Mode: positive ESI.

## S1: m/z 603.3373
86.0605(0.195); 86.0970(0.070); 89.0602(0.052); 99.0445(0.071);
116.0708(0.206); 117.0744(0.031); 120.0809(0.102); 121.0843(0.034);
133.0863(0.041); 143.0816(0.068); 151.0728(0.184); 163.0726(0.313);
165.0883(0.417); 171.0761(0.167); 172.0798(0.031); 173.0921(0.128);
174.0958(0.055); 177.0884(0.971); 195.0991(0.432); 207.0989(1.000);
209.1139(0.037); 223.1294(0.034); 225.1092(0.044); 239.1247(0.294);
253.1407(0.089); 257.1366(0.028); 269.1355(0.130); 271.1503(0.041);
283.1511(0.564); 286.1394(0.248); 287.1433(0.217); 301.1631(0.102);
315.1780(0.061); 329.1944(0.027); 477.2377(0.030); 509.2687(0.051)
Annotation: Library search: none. No confident formula. Low-mass fragments fit 173.0921 C7H13N2O3+, 171.0761 C7H11N2O3+, 143.0816 C6H11N2O2+, 120.0809 C8H10N+, 116.0708 C5H10NO2+, 99.0445 C5H7O2+, 89.0602 C4H9O2+, 86.0970 C5H12N+, 86.0605 C4H8NO+. Observed at 4.9 min.

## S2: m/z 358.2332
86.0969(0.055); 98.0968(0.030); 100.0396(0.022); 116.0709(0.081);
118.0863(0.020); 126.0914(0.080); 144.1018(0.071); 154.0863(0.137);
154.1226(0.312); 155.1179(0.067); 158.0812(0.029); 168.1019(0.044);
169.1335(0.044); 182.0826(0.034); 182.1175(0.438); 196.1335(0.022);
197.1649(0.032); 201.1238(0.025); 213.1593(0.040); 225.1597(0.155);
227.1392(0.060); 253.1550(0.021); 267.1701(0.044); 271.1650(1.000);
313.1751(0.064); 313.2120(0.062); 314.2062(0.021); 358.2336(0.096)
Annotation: Tentative composition C17H32N3O5+. (p = 0.86). Observed at 4.9 min.
Peak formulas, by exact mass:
- 358.2336 = C17H32N3O5+ precursor
- 313.2120 = C16H29N2O4+ (loss of CH3NO)
- 313.1751 = C15H25N2O5+ (loss of C2H7N)
- 271.1650 = C13H23N2O4+ (loss of C4H9NO)
- 267.1701 = C14H23N2O3+ (loss of C3H9NO2)
- 227.1392 = C11H19N2O3+
- 225.1597 = C12H21N2O2+
- 182.1175 = C10H16NO2+
- 169.1335 = C9H17N2O+
- 168.1019 = C9H14NO2+
- 155.1179 = C8H15N2O+
- 154.1226 = C9H16NO+
- 154.0863 = C8H12NO2+
- 144.1018 = C7H14NO2+
- 126.0914 = C7H12NO+
- 116.0709 = C5H10NO2+
- 86.0969 = C5H12N+

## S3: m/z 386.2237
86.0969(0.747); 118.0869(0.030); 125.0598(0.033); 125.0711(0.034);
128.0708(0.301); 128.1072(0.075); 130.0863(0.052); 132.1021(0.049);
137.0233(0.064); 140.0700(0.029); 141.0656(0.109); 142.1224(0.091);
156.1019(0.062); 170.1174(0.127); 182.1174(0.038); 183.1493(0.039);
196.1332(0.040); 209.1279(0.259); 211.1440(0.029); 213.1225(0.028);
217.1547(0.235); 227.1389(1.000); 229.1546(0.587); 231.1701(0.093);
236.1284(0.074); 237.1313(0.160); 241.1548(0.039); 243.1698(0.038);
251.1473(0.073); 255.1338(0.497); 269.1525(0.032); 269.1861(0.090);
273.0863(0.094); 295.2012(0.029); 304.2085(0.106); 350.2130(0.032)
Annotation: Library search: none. No confident formula. Low-mass fragments fit 141.0656 C6H9N2O2+, 128.1072 C7H14NO+, 128.0708 C6H10NO2+, 86.0969 C5H12N+. Often a marker: 86.0969 (leucine or isoleucine immonium); isomers are possible. Observed at 4.9 min.

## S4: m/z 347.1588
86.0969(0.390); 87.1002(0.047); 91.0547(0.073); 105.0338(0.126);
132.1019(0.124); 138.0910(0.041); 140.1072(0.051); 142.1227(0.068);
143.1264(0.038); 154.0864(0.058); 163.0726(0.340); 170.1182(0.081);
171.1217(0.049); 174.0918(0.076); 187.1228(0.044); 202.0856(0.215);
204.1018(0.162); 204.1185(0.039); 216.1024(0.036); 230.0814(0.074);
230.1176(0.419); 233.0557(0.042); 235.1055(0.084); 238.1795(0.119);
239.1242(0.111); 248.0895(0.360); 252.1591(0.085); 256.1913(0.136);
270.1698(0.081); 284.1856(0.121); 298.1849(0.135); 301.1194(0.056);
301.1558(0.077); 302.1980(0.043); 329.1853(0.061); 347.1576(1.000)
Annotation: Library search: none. No confident formula. Low-mass fragments fit 170.1182 C9H16NO2+, 140.1072 C8H14NO+, 91.0547 C7H7+, 86.0969 C5H12N+. Often a marker: 91.0547 (benzyl or tropylium), 86.0969 (leucine or isoleucine immonium); isomers are possible. Observed at 4.9 min.

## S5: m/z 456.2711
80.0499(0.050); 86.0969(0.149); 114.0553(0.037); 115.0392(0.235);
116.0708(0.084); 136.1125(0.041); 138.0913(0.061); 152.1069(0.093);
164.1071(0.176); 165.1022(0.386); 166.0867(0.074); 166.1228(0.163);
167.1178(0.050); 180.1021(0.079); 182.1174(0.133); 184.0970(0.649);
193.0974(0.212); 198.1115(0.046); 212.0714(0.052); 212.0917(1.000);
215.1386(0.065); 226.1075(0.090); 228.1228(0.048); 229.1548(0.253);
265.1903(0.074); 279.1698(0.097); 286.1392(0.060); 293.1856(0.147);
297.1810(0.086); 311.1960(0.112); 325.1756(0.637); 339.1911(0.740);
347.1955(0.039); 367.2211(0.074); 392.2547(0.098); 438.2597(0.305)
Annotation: Tentative composition C22H38N3O7+. (p = 0.74). Observed at 4.9 min.
Possible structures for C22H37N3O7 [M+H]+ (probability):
- CCC(C)C1NC(=O)C(CC(=O)O)NC(=O)C(CC(C)C)OC(=O)C(CC(C)C)NC1=O (in silico) 5%
- CCC(C)C1NC(=O)C(CC(=O)O)NC(=O)C(CC(C)C)OC(=O)C(C(C)CC)NC1=O (in silico) 5%
- not listed 90%
Peak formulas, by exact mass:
- 438.2597 = C22H36N3O6+ (loss of H2O)
- 392.2547 = C21H34N3O4+ (loss of CH2O2 + H2O)
- 367.2211 = C19H31N2O5+ (loss of C3H7NO2)
- 339.1911 = C17H27N2O5+
- 325.1756 = C16H25N2O5+
- 311.1960 = C16H27N2O4+
- 297.1810 = C15H25N2O4+
- 293.1856 = C16H25N2O3+
- 286.1392 = C12H20N3O5+
- 279.1698 = C15H23N2O3+
- 265.1903 = C15H25N2O2+
- 229.1548 = C11H21N2O3+
- 228.1228 = C11H18NO4+
- 226.1075 = C11H16NO4+
- 215.1386 = C10H19N2O3+
- 212.0917 = C10H14NO4+
- 212.0714 = C13H10NO2+
- 198.1115 = C10H16NO3+
- 193.0974 = C10H13N2O2+
- 184.0970 = C9H14NO3+
- 182.1174 = C10H16NO2+
- 180.1021 = C10H14NO2+
- 167.1178 = C9H15N2O+
- 166.1228 = C10H16NO+
- 166.0867 = C9H12NO2+
- 165.1022 = C9H13N2O+
- 164.1071 = C10H14NO+
- 152.1069 = C9H14NO+
- 138.0913 = C8H12NO+
- 136.1125 = C9H14N+
- 116.0708 = C5H10NO2+
- 115.0392 = C5H7O3+
- 86.0969 = C5H12N+
- 80.0499 = C5H6N+

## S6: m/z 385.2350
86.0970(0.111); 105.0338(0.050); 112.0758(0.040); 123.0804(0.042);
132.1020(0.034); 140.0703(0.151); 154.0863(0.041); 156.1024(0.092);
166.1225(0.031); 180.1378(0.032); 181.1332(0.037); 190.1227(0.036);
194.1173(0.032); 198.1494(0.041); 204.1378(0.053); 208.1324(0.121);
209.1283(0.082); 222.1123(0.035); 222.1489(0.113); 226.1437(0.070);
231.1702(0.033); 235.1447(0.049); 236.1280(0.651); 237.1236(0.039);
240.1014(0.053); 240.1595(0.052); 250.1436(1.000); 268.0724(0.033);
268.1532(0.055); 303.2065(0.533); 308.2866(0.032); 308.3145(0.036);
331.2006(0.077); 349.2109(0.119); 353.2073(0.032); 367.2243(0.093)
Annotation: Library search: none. Formula candidates: C19H33N2O6+ (97% of fragment height). Top candidate: [M+H]+ of C19H32N2O6. Assuming C19H33N2O6+: main product ions: 367.2243 C19H31N2O5+, 349.2109 C19H29N2O4+, 331.2006 C19H27N2O3+, 303.2065 C18H27N2O2+, 268.1532 C14H22NO4+, 250.1436 C14H20NO3+, 240.1595 C13H22NO3+, 236.1280 C13H18NO3+, 235.1447 C13H19N2O2+, 226.1437 C12H20NO3+, 222.1489 C13H20NO2+, 209.1283 C11H17N2O2+, 208.1324 C12H18NO2+, 204.1378 C13H18NO+, 198.1494 C11H20NO2+, 156.1024 C8H14NO2+, 154.0863 C8H12NO2+, 140.0703 C7H10NO2+, 123.0804 C8H11O+, 105.0338 C7H5O+, 86.0970 C5H12N+. Observed at 4.9 min.

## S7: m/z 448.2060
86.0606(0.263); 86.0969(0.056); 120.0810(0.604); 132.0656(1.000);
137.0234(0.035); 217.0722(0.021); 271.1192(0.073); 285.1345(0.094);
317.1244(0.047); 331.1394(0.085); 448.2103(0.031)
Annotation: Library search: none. No confident formula. Low-mass fragments fit 132.0656 C5H10NO3+, 120.0810 C8H10N+, 86.0969 C5H12N+, 86.0606 C4H8NO+. Often a marker: 120.0810 (phenylalanine immonium); isomers are possible. Observed at 4.9 min.

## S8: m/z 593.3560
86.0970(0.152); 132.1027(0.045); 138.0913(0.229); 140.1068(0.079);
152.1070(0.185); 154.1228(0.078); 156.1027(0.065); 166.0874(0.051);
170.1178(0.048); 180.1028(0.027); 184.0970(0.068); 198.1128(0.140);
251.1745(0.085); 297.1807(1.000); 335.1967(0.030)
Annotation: The ion at 297.1807 would be the monomer if this is a proton-bound dimer. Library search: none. No confident formula. Low-mass fragments fit 156.1027 C8H14NO2+, 154.1228 C9H16NO+, 86.0970 C5H12N+. Often a marker: 86.0970 (leucine or isoleucine immonium); isomers are possible. Observed at 4.9 min.

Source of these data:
Species: Alteromonas
Instrument: Q Exactive
Extract: PPL SPE, acidified to pH 2
Genotype: wild type
Medium: iron-free medium
Method: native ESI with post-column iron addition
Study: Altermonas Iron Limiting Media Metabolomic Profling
